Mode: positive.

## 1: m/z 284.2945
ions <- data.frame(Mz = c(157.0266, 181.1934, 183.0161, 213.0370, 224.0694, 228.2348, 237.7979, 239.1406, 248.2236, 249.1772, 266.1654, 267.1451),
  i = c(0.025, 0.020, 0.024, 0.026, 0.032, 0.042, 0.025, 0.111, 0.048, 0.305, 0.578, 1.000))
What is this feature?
Tentative composition C18H38NO+. A better scan would help confirm this. Some main peaks are unassigned, so the spectrum may be mixed. tR 0.8 min.

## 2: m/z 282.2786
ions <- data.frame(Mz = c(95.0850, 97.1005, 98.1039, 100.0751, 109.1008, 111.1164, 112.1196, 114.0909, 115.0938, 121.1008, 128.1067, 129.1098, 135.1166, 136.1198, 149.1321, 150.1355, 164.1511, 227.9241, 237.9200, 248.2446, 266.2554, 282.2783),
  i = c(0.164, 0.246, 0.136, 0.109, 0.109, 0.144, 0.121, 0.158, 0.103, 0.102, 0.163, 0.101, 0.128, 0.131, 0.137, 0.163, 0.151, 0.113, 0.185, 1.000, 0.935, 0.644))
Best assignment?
Composition C18H36NO+; not identified further. Some main peaks are unassigned, so the spectrum may be mixed. tR 0.4 min.

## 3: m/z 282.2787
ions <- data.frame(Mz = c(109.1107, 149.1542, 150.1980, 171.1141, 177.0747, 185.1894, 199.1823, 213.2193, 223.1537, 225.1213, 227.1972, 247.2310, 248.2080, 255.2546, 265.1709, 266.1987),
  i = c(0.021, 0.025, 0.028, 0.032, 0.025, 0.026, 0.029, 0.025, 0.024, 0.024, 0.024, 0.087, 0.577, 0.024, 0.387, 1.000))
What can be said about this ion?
Tentative composition C18H36NO+. A better scan would help confirm this. Some main peaks are unassigned, so the spectrum may be mixed. tR 1.0 min.

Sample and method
Source given for the study: soil microbial community
Acquired on: LTQ Orbitrap Velos Pro
Material: arid grassland soil
Method: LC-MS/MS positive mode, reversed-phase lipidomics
Treatment: rewetting with water to 19% gravimetric water
Time: 30 min after wet-up
Title: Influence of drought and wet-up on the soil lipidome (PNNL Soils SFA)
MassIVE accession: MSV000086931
